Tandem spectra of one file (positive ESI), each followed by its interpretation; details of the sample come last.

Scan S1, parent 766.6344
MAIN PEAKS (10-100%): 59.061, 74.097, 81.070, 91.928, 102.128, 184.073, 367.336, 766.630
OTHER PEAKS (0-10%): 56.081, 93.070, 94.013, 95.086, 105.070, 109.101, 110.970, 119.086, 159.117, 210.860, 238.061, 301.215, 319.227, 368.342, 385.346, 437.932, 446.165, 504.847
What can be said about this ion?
Small ions: 159.117 C12H15+, 119.086 C9H11+, 109.101 C8H13+, 105.070 C8H9+, 102.128 C6H16N+, 95.086 C7H11+, 93.070 C7H9+, 81.070 C6H9+, 74.097 C4H12N+, 59.061 C2H7N2+. Formula: undetermined. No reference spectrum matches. Retention 10.1 min.

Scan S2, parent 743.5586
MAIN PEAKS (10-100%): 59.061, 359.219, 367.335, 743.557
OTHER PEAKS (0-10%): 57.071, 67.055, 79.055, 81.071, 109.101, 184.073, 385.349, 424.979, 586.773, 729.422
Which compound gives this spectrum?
Ion C47H76NaO5+, likely [M+Na]+ of C47H76O5; structure open. This ion alone may not settle the call. Retention 10.2 min.
Peaks: 743.557 = precursor | 385.349 = C27H45O+ | 359.219 = C20H32NaO4+ | 109.101 = C8H13+ | 81.071 = C6H9+ | 79.055 = C6H7+ | 67.055 = C5H7+ | 57.071 = C4H9+

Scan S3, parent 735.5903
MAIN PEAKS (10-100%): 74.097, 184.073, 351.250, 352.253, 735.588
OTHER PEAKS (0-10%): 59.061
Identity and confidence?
Small ions: 74.097 C4H12N+, 59.061 C2H7N2+. Formula: undetermined. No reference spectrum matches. Retention 9.7 min.

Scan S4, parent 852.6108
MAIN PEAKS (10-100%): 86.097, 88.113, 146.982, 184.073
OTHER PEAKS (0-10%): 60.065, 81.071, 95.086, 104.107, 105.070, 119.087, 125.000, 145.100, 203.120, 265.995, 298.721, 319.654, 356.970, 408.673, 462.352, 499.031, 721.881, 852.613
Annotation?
Ion C48H87NO9P+, likely [M+H]+ of C48H86NO9P; structure open. Likely class: Glycerophospholipids. Retention 10.5 min.
Peaks: 852.613 = precursor | 145.100 = C11H13+ | 125.000 = C2H6O4P+ | 119.087 = C9H11+ | 105.070 = C8H9+ | 104.107 = C5H14NO+ | 95.086 = C7H11+ | 88.113 = C5H14N+ | 86.097 = C5H12N+ | 81.071 = C6H9+

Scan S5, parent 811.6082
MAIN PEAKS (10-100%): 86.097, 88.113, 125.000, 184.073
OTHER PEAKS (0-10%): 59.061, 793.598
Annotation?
Small ions: 88.113 C5H14N+, 86.097 C5H12N+. Formula: undetermined. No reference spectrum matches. Retention 10.6 min.

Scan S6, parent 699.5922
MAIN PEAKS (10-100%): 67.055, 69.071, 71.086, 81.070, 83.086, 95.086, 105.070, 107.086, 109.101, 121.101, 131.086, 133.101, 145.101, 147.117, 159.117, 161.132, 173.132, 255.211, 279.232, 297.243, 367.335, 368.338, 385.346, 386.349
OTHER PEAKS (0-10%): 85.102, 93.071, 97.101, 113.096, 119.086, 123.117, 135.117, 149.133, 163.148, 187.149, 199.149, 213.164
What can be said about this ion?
Tentative composition C45H79O5+. Retention 10.4 min.
Peaks: 385.346 = C27H45O+ | 367.335 = C27H43+ | 297.243 = C18H33O3+ | 279.232 = C18H31O2+ | 255.211 = C19H27+ | 213.164 = C16H21+ | 199.149 = C15H19+ | 187.149 = C14H19+ | 173.132 = C13H17+ | 163.148 = C12H19+ | 161.132 = C12H17+ | 159.117 = C12H15+ | 149.133 = C11H17+ | 147.117 = C11H15+ | 145.101 = C11H13+ | 135.117 = C10H15+ | 133.101 = C10H13+ | 131.086 = C10H11+ | 123.117 = C9H15+ | 121.101 = C9H13+ | 119.086 = C9H11+ | 113.096 = C7H13O+ | 109.101 = C8H13+ | 107.086 = C8H11+ | 105.070 = C8H9+ | 97.101 = C7H13+ | 95.086 = C7H11+ | 93.071 = C7H9+ | 85.102 = C6H13+ | 83.086 = C6H11+ | 81.070 = C6H9+ | 71.086 = C5H11+ | 69.071 = C5H9+ | 67.055 = C5H7+

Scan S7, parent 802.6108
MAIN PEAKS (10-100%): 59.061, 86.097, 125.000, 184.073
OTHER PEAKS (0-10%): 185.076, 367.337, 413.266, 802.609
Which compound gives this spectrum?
Small ions: 86.097 C5H12N+, 59.061 C2H7N2+. Formula: undetermined. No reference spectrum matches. Retention 9.8 min.

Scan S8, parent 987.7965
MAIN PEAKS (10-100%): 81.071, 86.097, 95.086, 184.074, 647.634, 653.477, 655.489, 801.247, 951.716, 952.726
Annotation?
Small ions: 95.086 C7H11+, 86.097 C5H12N+, 81.071 C6H9+. Formula: undetermined. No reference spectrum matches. Retention 9.8 min.

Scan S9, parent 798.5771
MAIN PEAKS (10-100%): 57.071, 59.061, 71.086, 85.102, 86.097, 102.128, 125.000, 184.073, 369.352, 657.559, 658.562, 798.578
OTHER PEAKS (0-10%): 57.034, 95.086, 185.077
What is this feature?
Mass differences fit C2H8NO4P to 657.559. Small ions: 102.128 C6H16N+, 95.086 C7H11+, 86.097 C5H12N+, 85.102 C6H13+, 71.086 C5H11+, 59.061 C2H7N2+, 57.071 C4H9+, 57.034 C3H5O+. Formula: undetermined. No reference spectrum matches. Retention 10.2 min.

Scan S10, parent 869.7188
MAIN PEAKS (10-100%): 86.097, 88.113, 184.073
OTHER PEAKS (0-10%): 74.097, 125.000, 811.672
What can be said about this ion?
Small ions: 88.113 C5H14N+, 86.097 C5H12N+, 74.097 C4H12N+. Formula: undetermined. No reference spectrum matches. Retention 10.5 min.

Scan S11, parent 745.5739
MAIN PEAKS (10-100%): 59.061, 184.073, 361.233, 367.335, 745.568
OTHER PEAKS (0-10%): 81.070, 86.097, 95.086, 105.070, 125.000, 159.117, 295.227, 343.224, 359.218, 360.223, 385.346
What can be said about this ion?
Small ions: 159.117 C12H15+, 95.086 C7H11+, 86.097 C5H12N+, 81.070 C6H9+, 59.061 C2H7N2+. Formula: undetermined. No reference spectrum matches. Retention 10.2 min.

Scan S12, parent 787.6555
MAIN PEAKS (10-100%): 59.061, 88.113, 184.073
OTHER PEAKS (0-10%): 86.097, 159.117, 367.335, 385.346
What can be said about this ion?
Small ions: 88.113 C5H14N+, 86.097 C5H12N+, 59.061 C2H7N2+. Formula: undetermined. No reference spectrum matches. Retention 10.1 min.

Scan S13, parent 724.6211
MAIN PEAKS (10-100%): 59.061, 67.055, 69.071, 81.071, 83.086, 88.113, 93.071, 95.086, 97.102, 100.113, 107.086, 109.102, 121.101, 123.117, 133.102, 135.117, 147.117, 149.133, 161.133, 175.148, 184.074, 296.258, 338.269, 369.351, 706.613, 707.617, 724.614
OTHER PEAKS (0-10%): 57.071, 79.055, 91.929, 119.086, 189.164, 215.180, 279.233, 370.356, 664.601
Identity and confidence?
Mass differences fit H2O to 706.613. Small ions: 161.133 C12H17+, 149.133 C11H17+, 147.117 C11H15+, 135.117 C10H15+, 133.102 C10H13+, 123.117 C9H15+, 121.101 C9H13+, 119.086 C9H11+, 109.102 C8H13+, 107.086 C8H11+, 100.113 C6H14N+, 97.102 C7H13+, 95.086 C7H11+, 93.071 C7H9+, 88.113 C5H14N+, 83.086 C6H11+, 81.071 C6H9+, 79.055 C6H7+, 69.071 C5H9+, 67.055 C5H7+, 59.061 C2H7N2+, 57.071 C4H9+. Ranked ion formulas (unconfirmed): C42H82N3O6+ (100% of fragment height). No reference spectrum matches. Retention 10.5 min.

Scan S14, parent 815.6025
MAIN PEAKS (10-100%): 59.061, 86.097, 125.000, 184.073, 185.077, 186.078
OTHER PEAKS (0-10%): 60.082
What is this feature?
Small ions: 86.097 C5H12N+, 59.061 C2H7N2+. Formula: undetermined. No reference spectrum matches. Retention 9.7 min.

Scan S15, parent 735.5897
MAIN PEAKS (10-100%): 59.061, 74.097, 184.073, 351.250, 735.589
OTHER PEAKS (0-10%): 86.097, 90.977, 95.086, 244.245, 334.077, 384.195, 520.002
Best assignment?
Small ions: 95.086 C7H11+, 86.097 C5H12N+, 74.097 C4H12N+, 59.061 C2H7N2+. Formula: undetermined. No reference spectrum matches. Retention 10.2 min.

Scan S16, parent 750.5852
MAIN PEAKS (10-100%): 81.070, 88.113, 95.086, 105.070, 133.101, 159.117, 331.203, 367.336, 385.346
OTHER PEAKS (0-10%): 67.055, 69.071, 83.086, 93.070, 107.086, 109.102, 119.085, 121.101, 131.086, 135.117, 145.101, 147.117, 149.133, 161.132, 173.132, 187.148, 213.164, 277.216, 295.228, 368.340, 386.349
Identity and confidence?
Small ions: 159.117 C12H15+, 147.117 C11H15+, 145.101 C11H13+, 135.117 C10H15+, 133.101 C10H13+, 131.086 C10H11+, 121.101 C9H13+, 119.085 C9H11+, 109.102 C8H13+, 107.086 C8H11+, 105.070 C8H9+, 95.086 C7H11+, 88.113 C5H14N+, 83.086 C6H11+, 81.070 C6H9+, 69.071 C5H9+, 67.055 C5H7+. Ranked ion formulas (unconfirmed): C42H81NNaO8+ (100% of fragment height). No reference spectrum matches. Retention 10.3 min.

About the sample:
Source: Homo sapiens
Preparation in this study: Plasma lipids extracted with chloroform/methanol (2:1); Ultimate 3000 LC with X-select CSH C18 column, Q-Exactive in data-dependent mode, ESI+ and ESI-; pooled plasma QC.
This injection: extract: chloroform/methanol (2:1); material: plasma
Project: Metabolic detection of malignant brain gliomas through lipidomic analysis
